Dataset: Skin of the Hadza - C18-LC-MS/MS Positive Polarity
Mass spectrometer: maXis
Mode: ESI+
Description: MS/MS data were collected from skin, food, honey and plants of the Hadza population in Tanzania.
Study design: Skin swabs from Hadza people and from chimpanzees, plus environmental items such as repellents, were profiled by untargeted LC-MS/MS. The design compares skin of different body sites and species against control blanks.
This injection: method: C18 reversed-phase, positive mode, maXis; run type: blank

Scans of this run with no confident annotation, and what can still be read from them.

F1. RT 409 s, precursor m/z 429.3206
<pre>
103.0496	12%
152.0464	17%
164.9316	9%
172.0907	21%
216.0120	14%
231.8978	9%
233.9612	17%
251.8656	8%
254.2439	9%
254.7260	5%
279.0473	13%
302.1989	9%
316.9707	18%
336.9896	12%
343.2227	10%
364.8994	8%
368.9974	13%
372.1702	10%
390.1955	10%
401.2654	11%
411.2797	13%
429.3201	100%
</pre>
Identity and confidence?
Ion formula C22H46NaO6+; adduct and structure open. This ion alone may not settle the call.

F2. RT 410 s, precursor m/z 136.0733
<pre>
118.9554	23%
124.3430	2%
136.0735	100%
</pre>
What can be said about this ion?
Tentative composition C6H11NNaO+. This scan alone may not settle the call.

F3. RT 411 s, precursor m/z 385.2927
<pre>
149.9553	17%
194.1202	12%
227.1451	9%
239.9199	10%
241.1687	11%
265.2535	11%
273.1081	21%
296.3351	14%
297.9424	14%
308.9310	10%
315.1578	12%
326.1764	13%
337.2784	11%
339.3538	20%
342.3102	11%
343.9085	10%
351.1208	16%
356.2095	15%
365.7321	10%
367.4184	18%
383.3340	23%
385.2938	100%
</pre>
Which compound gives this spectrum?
Tentative composition C20H42NaO5+. This ion alone may not settle the call. Some main peaks are unassigned, so the spectrum may be mixed.

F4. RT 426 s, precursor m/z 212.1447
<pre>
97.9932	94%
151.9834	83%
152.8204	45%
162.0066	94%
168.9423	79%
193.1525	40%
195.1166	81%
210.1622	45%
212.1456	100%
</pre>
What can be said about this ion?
Tentative composition C15H18N+. This scan alone may not settle the call. Some main peaks are unassigned, so the spectrum may be mixed.

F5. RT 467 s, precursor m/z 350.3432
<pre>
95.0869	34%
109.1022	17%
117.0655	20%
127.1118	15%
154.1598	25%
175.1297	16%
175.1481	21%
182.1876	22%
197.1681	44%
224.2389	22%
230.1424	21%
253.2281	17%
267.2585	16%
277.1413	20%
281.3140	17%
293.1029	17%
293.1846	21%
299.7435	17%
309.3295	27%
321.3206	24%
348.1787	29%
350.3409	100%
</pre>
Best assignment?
No confident match or formula.

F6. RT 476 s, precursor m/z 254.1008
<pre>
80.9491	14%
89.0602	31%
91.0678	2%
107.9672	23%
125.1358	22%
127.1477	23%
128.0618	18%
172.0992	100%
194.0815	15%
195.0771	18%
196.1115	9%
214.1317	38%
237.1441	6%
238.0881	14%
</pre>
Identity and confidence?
Unknown.

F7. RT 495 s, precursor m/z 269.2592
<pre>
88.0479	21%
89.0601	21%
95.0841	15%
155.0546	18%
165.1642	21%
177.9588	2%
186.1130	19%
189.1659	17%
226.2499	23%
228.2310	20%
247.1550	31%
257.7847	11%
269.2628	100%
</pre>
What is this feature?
Not annotated.

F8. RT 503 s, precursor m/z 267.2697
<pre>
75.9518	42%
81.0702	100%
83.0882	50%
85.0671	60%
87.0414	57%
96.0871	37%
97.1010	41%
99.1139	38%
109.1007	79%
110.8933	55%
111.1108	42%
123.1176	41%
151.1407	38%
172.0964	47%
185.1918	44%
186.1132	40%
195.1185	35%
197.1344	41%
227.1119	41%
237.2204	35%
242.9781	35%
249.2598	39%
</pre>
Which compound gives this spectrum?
Ion formula C18H35O+; adduct and structure open. Some main peaks are unassigned, so the spectrum may be mixed.

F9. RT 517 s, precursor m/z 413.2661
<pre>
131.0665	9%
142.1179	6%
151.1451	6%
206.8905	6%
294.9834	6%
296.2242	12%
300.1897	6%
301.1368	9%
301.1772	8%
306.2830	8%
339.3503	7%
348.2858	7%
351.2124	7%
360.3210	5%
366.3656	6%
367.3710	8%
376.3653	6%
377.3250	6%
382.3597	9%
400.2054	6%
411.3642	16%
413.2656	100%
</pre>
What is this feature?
Ion formula C24H38NaO4+; adduct and structure open. This ion alone may not settle the call.

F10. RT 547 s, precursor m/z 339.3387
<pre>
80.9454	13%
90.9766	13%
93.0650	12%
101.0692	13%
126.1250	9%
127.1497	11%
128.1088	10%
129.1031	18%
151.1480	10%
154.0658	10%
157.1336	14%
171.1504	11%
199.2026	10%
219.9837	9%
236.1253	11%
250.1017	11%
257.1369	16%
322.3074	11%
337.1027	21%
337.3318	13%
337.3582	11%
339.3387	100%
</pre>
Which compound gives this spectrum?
Unknown.

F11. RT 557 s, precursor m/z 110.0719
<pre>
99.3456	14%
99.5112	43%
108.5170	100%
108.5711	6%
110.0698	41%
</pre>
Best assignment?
Tentative composition C5H8N3+. This scan alone may not settle the call. Some main peaks are unassigned, so the spectrum may be mixed.

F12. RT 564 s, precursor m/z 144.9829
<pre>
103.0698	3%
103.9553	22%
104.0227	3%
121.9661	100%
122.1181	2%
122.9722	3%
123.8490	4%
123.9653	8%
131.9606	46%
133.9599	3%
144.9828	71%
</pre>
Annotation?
Likely iron adduct ion: FeC3H7NO2+. This scan alone may not settle the call. Confidence 0.93.

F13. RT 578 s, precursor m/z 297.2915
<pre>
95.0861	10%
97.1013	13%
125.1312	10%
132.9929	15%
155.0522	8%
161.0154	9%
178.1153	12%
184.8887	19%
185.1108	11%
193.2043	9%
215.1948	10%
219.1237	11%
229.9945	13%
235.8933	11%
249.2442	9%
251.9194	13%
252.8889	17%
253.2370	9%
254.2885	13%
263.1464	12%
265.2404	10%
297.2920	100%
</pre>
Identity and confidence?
No annotation.

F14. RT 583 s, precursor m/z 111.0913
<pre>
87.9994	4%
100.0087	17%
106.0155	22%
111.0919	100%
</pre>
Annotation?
Tentative composition C6H11N2+. This scan alone may not settle the call.

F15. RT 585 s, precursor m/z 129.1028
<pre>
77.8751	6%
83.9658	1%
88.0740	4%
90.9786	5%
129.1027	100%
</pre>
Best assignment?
Tentative composition C6H13N2O+.

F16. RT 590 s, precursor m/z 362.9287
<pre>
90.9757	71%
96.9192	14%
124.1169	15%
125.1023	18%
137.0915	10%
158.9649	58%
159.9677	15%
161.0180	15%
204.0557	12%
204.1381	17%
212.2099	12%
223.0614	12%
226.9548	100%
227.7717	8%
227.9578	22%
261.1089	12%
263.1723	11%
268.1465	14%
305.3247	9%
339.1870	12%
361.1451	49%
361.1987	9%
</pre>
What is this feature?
Reads as inorganic or metal-containing ion. This scan alone may not settle the call. Confidence 0.74.
